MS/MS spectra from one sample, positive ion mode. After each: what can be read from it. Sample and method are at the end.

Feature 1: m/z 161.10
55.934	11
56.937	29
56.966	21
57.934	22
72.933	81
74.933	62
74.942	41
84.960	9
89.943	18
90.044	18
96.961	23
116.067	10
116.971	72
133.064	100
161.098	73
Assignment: Reads as inorganic or metal-containing ion. A better scan would help confirm this. Confidence 0.78. Elutes at 266 s.

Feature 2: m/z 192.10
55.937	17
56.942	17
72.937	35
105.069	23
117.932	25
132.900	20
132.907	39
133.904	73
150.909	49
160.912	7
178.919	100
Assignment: Reads as inorganic or metal-containing ion. Confidence 0.80. Elutes at 265 s.

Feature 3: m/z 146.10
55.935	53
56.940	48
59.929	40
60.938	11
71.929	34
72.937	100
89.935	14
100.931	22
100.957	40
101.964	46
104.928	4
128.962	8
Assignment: Reads as inorganic or metal-containing ion. Confidence 0.80. Elutes at 265 s.

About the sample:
Instrument: ABI Sciex 5600 TripleTOF
Study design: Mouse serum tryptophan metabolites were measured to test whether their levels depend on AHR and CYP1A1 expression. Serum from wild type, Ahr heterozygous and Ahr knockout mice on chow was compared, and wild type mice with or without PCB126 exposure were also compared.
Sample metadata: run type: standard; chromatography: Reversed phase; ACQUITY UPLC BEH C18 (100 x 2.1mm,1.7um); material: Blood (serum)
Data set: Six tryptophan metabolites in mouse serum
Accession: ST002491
